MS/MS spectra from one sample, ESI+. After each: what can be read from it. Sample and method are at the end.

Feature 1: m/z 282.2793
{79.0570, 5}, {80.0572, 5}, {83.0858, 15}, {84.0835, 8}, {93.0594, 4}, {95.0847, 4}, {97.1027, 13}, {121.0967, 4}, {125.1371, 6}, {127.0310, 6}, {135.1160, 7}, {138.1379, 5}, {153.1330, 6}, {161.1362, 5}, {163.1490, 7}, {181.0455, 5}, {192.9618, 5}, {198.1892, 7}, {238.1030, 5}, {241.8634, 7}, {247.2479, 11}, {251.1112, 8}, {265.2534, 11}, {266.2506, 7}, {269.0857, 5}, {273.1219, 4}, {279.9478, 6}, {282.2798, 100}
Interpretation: Tentatively the lipid FA 18:1 amide (C18H35NO, [M+H]+). Observed at 383 s.

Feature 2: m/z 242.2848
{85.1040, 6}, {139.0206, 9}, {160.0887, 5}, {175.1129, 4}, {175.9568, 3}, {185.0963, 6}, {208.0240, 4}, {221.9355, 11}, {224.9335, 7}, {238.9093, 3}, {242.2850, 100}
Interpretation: Best ion formula, uncertain: C16H36N+. Observed at 384 s.

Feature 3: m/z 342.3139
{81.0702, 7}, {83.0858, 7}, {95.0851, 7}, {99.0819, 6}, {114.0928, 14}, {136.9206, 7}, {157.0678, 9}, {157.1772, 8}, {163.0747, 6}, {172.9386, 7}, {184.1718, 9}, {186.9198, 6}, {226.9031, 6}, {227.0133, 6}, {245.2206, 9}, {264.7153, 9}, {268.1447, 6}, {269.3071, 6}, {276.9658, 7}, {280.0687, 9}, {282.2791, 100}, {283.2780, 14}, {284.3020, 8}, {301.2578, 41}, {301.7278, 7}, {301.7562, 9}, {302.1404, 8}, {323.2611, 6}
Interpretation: Unassigned. Observed at 385 s.

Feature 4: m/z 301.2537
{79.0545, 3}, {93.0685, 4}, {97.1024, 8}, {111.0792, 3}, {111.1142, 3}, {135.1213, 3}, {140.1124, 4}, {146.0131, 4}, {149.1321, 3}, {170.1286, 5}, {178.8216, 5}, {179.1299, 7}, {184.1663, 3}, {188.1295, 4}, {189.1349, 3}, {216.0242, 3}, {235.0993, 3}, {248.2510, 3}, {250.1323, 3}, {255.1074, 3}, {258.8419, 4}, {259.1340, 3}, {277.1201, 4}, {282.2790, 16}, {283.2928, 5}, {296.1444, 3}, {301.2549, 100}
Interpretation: Unassigned. Observed at 388 s.

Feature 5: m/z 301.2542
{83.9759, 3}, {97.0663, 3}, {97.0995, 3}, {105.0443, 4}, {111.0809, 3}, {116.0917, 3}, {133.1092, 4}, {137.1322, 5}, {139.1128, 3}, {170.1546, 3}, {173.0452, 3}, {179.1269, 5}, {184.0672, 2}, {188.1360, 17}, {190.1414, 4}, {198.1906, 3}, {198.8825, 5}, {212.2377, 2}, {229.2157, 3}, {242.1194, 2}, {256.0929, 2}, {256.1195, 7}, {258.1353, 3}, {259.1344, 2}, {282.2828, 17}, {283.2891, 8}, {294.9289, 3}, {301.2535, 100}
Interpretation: Unassigned. Observed at 390 s.

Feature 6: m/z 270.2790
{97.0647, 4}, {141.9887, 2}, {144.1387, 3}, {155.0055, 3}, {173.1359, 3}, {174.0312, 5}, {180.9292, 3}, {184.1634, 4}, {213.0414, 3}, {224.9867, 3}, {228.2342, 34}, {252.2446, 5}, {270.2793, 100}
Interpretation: Best ion formula, uncertain: C17H36NO+. Observed at 395 s.

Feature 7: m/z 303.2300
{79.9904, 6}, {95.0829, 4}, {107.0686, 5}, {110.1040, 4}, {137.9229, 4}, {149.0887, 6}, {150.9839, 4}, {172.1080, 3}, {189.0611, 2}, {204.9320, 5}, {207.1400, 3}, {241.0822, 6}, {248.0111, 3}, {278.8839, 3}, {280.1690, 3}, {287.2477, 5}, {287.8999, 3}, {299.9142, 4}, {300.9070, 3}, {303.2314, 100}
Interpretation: Best ion formula, uncertain: C18H32NaO2+. Another ion of the same compound would help confirm this. Observed at 404 s.

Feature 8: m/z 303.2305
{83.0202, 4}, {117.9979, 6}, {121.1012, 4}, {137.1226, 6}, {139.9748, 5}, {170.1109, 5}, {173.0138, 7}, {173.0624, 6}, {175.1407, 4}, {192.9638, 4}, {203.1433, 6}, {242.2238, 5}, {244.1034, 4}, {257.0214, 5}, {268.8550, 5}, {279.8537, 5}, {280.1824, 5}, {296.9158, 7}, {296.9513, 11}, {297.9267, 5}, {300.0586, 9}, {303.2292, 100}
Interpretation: Best ion formula, uncertain: C18H32NaO2+. Another ion of the same compound would help confirm this. Observed at 405 s.

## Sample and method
Species: Mus musculus
Instrument: Bruker impact HD (Q-TOF)
Preparation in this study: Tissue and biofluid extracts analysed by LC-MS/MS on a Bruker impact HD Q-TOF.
Time: embryonic day 17.5
Treatment: saline (vehicle control)
Material: serum
Project: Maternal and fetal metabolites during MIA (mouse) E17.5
Keywords: Microbiome, pregnancy, fetomaternal
Repository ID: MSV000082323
